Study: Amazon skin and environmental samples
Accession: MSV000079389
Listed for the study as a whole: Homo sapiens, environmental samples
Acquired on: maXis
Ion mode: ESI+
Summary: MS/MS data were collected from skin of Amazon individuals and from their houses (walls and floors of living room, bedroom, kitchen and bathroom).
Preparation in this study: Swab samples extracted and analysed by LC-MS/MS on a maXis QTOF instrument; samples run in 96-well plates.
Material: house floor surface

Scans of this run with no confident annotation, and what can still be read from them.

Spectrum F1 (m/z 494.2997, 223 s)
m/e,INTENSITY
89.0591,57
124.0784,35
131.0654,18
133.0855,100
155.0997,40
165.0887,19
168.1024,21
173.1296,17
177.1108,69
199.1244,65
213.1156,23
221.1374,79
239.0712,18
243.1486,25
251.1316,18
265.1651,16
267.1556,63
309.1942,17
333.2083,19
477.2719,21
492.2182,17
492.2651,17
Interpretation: Mass differences fit NH3 to 477.2719. Fragments with one fitting formula: 89.0591 C4H9O2+.

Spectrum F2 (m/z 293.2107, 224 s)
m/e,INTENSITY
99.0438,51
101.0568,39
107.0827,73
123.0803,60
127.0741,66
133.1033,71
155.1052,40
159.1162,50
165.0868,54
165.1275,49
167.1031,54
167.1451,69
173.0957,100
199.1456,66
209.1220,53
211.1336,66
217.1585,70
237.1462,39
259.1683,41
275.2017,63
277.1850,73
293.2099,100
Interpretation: Tentative composition C18H29O3+.

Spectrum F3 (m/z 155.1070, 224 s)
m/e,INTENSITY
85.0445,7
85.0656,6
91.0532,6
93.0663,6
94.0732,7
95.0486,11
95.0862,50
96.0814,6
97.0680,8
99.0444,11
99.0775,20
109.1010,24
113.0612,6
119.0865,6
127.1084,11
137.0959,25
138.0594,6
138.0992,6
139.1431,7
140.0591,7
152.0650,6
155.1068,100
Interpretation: Likely formula C9H14O2 ([M+H]+, ion C9H15O2+). Likely class: Lactones. This scan alone may not settle the call. (p = 0.92).
Peak formulas, by exact mass: 85.0656 C5H9O+; 95.0486 C6H7O+; 95.0862 C7H11+; 99.0444 C5H7O2+; 109.1010 C8H13+; 119.0865 C9H11+; 137.0959 C9H13O+; 155.1068 precursor
Chance of each structure for C9H14O2 [M+H]+: Octahydrocoumarin, trans-(-)-, O=C1CCC2CCCCC2O1, p=30%; 5-pent-1-enyloxolan-2-one, CCCC=CC1CCC(=O)O1, p=16%; 5-(3-methylbut-1-enyl)oxolan-2-one, CC(C)C=CC1CCC(=O)O1, p=4%; 5-(2,2-dimethylcyclopropyl)oxolan-2-one, CC1(C)CC1C1CCC(=O)O1, p=3%; none of these, p=47%

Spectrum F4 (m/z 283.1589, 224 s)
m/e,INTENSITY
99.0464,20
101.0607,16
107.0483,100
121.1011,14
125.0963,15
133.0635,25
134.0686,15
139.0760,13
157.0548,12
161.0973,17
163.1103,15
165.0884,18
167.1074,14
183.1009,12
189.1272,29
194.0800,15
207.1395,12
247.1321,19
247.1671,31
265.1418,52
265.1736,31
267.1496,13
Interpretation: Fragments with one fitting formula: 121.1011 C9H13+.

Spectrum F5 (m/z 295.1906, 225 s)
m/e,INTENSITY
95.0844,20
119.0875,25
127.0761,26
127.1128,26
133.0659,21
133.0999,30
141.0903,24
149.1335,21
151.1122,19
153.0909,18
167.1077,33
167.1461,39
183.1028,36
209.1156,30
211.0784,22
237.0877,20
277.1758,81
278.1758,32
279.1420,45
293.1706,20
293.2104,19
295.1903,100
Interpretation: Ion formula C17H27O4+; adduct and structure open.

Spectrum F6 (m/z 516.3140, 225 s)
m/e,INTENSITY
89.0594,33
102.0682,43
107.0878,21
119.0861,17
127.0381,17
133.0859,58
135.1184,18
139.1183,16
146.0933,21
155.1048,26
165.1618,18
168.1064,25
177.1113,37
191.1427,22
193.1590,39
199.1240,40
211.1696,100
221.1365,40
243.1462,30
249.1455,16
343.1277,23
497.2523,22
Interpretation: Fragments with one fitting formula: 119.0861 C9H11+, 89.0594 C4H9O2+.

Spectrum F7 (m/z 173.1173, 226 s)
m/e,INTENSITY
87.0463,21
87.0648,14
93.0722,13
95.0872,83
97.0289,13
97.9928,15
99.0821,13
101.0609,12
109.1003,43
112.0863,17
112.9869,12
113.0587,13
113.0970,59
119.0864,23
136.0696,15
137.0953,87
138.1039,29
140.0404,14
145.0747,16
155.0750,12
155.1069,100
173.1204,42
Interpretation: Likely formula C9H16O3 ([M+H]+, ion C9H17O3+). This scan alone may not settle the call. (p = 0.76).
Peak formulas, by exact mass: 109.1003 C8H13+; 113.0587 C6H9O2+; 113.0970 C7H13O+; 119.0864 C9H11+; 137.0953 C9H13O+; 155.1069 C9H15O2+

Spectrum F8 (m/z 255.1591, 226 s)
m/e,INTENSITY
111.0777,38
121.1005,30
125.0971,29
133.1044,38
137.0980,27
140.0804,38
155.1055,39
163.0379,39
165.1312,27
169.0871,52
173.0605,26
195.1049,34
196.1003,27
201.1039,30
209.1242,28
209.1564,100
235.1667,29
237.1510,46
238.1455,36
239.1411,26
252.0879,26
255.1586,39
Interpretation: Tentative composition C14H23O4+. Much of the strong signal is not assigned to this ion.

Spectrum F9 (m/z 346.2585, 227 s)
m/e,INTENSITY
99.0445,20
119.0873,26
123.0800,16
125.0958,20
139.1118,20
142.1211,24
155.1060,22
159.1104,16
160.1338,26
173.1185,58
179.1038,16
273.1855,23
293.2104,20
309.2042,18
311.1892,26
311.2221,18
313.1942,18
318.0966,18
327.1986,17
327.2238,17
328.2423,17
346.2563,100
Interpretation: Tentative composition C18H36NO5+.

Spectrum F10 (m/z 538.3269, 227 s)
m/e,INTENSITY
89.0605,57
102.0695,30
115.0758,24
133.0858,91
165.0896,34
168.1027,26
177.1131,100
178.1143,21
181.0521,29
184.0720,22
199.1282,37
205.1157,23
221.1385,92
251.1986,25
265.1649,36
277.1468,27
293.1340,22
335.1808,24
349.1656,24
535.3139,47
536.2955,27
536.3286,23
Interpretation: Fragments with one fitting formula: 115.0758 C6H11O2+, 89.0605 C4H9O2+.

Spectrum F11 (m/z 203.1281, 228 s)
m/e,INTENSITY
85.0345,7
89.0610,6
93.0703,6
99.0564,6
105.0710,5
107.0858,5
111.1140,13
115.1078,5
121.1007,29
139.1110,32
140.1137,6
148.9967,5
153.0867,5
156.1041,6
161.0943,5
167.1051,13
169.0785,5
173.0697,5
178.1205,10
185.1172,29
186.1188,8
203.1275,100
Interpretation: Ion formula C10H19O4+; adduct and structure open.

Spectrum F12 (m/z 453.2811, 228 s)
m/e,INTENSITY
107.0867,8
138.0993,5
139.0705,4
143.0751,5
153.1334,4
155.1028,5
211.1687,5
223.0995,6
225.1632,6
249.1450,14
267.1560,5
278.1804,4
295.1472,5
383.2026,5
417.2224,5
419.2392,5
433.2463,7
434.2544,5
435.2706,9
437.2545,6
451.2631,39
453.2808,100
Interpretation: Mass differences fit H2O to 435.2706.

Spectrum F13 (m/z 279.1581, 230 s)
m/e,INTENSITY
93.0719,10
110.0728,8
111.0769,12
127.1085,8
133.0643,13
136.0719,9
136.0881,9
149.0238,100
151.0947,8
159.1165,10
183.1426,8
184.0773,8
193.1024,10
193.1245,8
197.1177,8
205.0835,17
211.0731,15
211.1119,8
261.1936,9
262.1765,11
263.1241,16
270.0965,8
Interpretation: Tentative composition C16H23O4+. This scan alone may not settle the call. (p = 0.71).
Peak formulas, by exact mass: 133.0643 C9H9O+; 149.0238 C8H5O3+; 159.1165 C12H15+; 193.1024 C15H13+; 197.1177 C11H17O3+; 211.1119 C15H15O+

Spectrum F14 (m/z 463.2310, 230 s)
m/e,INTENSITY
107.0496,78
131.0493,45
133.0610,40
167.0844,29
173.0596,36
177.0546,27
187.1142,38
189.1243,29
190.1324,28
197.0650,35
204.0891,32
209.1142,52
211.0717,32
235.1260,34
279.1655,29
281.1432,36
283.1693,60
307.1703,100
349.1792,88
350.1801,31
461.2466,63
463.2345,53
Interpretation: Ion formula C25H35O8+; adduct and structure open. This scan alone may not settle the call. Much of the strong signal is not assigned to this ion.

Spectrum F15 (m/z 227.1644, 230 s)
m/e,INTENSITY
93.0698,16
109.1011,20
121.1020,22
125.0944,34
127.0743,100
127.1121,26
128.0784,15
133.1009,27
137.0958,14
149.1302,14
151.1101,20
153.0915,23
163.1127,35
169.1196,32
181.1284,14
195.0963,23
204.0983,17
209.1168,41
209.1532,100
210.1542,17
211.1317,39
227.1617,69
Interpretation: Ion formula C13H23O3+; adduct and structure open.
